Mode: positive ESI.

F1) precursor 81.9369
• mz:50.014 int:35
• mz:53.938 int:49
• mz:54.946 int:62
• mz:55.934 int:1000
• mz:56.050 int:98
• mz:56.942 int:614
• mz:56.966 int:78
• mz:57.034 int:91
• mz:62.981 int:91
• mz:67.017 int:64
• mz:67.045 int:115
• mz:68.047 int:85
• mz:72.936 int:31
Reads as inorganic or metal-containing ion. Estimated probability 0.80. RT 0.5 min.

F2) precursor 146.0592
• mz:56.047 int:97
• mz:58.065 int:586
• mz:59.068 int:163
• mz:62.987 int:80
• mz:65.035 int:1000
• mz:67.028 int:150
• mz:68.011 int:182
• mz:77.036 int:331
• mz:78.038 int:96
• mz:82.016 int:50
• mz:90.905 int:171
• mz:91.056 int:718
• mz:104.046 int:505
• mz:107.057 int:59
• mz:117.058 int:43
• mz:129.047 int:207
Ion formula C9H8NO+; adduct and structure open. Much of the strong signal is not assigned to this ion. RT 1.1 min.

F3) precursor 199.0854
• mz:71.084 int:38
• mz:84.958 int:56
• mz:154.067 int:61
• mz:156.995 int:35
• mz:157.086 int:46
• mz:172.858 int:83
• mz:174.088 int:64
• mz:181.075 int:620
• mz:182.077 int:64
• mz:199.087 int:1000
C12H11N2O+; most likely C12H10N2O as [M+H]+. No structure assigned. This scan alone may not settle the call. Estimated probability 0.93. RT 1.1 min.
Peak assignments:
199.087 C12H11N2O+ precursor
181.075 C12H9N2+ loss of H2O

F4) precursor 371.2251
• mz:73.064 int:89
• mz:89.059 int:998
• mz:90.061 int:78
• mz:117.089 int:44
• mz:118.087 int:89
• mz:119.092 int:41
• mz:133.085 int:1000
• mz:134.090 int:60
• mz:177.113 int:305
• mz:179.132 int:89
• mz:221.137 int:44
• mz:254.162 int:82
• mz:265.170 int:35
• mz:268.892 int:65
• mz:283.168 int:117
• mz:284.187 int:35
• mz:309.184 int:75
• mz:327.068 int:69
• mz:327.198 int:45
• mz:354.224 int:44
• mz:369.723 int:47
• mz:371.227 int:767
Likely Octaethylene glycol, OCCOCCOCCOCCOCCOCCOCCOCCO (C16H34O9, [M+H]+). Likely class: Organooxygen compounds. Estimated probability 0.88. RT 1.0 min.
Peak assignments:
371.227 C16H35O9+ precursor
327.198 C14H31O8+ loss of C2H4O
221.137 C10H21O5+ (*CCOCCOCCOCCOCCO)
177.113 C8H17O4+ (*CCOCCOCCOCCO)
133.085 C6H13O3+ (*CCOCCOCCO)
117.089 C6H13O2+
89.059 C4H9O2+ (*CCOCCO)
73.064 C4H9O+
Ranked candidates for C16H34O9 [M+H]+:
Octaethylene glycol, OCCOCCOCCOCCOCCOCCOCCOCCO 0.88
something else 0.12

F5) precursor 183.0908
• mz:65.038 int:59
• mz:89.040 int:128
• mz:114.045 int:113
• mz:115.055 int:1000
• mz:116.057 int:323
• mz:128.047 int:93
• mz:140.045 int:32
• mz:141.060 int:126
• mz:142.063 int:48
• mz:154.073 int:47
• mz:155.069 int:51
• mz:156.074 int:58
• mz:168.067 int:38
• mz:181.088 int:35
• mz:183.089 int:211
[M+H]+ of C12H10N2; a weak lead is Harman, Cc1nccc2c1[nH]c1ccccc12 or something close to it. This scan alone may not settle the call. Estimated probability 0.60. RT 1.2 min.
Peak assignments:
115.055 C9H7+ loss of C3H4N2
89.040 C7H5+ loss of C5H6N2
65.038 C5H5+ loss of C7H6N2
Ranked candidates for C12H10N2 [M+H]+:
Harman, Cc1nccc2c1[nH]c1ccccc12 0.39
Marinoquinoline A, Cc1nc2ccccc2c2cc[nH]c12 0.07
something else 0.54

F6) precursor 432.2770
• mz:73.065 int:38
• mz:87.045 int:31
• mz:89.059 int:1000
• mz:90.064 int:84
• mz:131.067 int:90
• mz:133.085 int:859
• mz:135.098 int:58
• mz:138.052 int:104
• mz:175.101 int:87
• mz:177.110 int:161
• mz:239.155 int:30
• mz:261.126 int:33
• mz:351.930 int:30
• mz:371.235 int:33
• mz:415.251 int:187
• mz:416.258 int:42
Likely Nonaethylene glycol, OCCOCCOCCOCCOCCOCCOCCOCCOCCO (C18H38O10, [M+NH4]+). Likely class: Organooxygen compounds. Estimated probability 0.86. RT 1.0 min.
Peak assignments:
415.251 C18H39O10+ loss of NH3
177.110 C8H17O4+ (*CCOCCOCCOCCO)
133.085 C6H13O3+ (*CCOCCOCCO)
89.059 C4H9O2+ (*CCOCCO)
Ranked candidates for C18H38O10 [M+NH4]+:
Nonaethylene glycol, OCCOCCOCCOCCOCCOCCOCCOCCOCCO 0.86
something else 0.14

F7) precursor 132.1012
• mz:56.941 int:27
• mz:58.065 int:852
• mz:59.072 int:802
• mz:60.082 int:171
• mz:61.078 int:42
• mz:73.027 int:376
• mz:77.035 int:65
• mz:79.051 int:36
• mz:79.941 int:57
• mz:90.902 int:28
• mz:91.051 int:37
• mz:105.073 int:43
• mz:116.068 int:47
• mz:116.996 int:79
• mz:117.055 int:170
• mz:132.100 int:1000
Ion formula C6H14NO2+; adduct and structure open. This scan alone may not settle the call. Estimated probability 0.97. RT 0.4 min.
Peak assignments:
132.100 C6H14NO2+ precursor
73.027 C3H5O2+ loss of C3H9N
60.082 C3H10N+ loss of C3H4O2
58.065 C3H8N+ loss of C3H6O2
Ranked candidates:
(2-hydroxy-3-oxopropyl)-trimethylazanium, C[N+](C)(C)CC(O)C=O as [M]+ 0.16
Beta-alanine betaine, C[N+](C)(C)CCC(=O)[O-] as [M+H]+ 0.07
something else 0.77

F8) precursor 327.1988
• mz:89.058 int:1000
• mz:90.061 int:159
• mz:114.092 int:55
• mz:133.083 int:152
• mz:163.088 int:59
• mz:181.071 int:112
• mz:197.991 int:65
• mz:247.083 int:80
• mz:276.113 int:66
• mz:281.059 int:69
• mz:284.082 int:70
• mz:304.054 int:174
Likely heptaethylene glycol, OCCOCCOCCOCCOCCOCCOCCO (C14H30O8, [M+H]+). Estimated probability 0.71. RT 1.0 min.
Peak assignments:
181.071 C6H13O6+ loss of C8H18O2
89.058 C4H9O2+ (*CCOCCO)
Ranked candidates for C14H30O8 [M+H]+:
heptaethylene glycol, OCCOCCOCCOCCOCCOCCOCCO 0.71
something else 0.29

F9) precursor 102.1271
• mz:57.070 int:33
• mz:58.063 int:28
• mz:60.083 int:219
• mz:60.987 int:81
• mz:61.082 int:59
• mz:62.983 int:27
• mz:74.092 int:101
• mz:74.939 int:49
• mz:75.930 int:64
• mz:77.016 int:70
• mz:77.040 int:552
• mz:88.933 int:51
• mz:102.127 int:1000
Best ion formula, uncertain: C6H16N+. RT 0.4 min.

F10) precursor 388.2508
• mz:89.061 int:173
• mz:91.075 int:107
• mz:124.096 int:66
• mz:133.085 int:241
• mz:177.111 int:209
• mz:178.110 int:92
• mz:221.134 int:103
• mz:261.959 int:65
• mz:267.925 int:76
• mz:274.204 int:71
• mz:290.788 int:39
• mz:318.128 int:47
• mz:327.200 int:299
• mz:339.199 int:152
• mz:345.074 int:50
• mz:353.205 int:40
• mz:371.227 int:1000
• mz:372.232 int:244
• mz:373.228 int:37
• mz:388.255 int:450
Likely Octaethylene glycol, OCCOCCOCCOCCOCCOCCOCCOCCO (C16H34O9, [M+NH4]+). Likely class: Organooxygen compounds. Estimated probability 0.85. RT 1.0 min.
Peak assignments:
388.255 C16H38NO9+ precursor
371.227 C16H35O9+ loss of NH3
339.199 C15H31O8+ loss of CH7NO
327.200 C14H31O8+ (*OCCOCCOCCOCCOCCOCCOCCO)
177.111 C8H17O4+ (*CCOCCOCCOCCO)
133.085 C6H13O3+ (*CCOCCOCCO)
91.075 C4H11O2+ (*CCOCCO)
89.061 C4H9O2+ (*CCOCCO)
Ranked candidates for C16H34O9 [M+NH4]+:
Octaethylene glycol, OCCOCCOCCOCCOCCOCCOCCOCCO 0.85
something else 0.15

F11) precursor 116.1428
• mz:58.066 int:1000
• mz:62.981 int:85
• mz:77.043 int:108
C7H18N+; most likely C7H17N as [M+H]+. No structure assigned. Likely class: Organonitrogen compounds. Estimated probability 0.92. RT 0.4 min.
Peak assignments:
58.066 C3H8N+ loss of C4H10
Ranked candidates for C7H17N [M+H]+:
Tuaminoheptane, CCCCCC(C)N 0.34
Heptylamine, CCCCCCCN 0.08
Methylhexanamine, CCC(C)CC(C)N 0.08
something else 0.50

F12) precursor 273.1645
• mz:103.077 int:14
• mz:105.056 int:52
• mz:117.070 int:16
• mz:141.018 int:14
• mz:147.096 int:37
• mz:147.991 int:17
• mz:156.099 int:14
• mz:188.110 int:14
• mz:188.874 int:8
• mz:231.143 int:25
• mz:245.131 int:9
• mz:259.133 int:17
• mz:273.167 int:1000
Small ions: 117.070 C9H9+, 103.077 C5H11O2+. No confident formula. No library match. RT 1.2 min.

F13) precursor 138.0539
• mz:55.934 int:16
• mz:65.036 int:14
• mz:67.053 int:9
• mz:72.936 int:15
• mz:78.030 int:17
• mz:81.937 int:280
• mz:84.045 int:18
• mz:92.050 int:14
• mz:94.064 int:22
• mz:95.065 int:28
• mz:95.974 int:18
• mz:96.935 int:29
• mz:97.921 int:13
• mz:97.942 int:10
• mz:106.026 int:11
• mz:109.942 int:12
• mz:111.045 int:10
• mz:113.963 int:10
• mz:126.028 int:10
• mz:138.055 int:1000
Ion formula C7H8NO2+; adduct and structure open. This scan alone may not settle the call. RT 0.1 min.

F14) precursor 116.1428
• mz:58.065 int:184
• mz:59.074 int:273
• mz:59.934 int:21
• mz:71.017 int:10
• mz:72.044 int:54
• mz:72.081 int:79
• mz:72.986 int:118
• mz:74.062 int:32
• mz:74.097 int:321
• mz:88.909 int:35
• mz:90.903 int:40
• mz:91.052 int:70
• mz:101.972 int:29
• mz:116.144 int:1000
C7H18N+; most likely C7H17N as [M+H]+. No structure assigned. Likely class: Organonitrogen compounds. This scan alone may not settle the call. Estimated probability 0.87. RT 0.5 min.
Peak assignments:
116.144 C7H18N+ precursor
74.097 C4H12N+ loss of C3H6
72.081 C4H10N+ loss of C3H8
58.065 C3H8N+ loss of C4H10
Ranked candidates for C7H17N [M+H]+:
Tuaminoheptane, CCCCCC(C)N 0.31
CCCN(CC)CC 0.11
N-methyl-N-propan-2-ylpropan-1-amine, CCCN(C)C(C)C 0.06
something else 0.52

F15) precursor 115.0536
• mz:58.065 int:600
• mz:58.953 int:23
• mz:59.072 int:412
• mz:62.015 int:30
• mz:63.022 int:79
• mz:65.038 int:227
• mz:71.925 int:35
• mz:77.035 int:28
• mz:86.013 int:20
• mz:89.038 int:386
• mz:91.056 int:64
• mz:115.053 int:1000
Best ion formula, uncertain: C9H7+. May be an in-source fragment. RT 1.1 min.

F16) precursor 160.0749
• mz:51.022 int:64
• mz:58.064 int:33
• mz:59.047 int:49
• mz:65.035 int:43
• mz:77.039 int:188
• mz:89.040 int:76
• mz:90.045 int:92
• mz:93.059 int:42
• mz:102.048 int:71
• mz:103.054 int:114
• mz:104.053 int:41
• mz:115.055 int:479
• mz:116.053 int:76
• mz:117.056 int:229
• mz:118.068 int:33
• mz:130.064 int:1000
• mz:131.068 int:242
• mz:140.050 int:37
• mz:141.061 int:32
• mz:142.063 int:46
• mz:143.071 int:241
[M+H]+ of C10H9NO; best candidate, uncertain: quinolin-4-ylmethanol, OCc1ccnc2ccccc12. Likely class: Quinolines and derivatives. Estimated probability 0.57. RT 0.5 min.
Peak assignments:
142.063 C10H8N+ loss of H2O
130.064 C9H8N+ loss of CH2O
115.055 C9H7+ loss of CH3NO
103.054 C8H7+ loss of C2H3NO
89.040 C7H5+ loss of C3H5NO
77.039 C6H5+ loss of C4H5NO
51.022 C4H3+ loss of C6H7NO
Ranked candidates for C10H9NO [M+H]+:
quinolin-4-ylmethanol, OCc1ccnc2ccccc12 0.57
something else 0.43

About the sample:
Source: Antarctic bacteria
Acquired on: Agilent QTOF
Study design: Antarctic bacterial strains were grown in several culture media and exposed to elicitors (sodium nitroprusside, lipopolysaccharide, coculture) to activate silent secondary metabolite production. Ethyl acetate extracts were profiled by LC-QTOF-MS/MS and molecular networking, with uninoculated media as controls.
Run details: treatment: sodium nitroprusside (SNP)
Dataset: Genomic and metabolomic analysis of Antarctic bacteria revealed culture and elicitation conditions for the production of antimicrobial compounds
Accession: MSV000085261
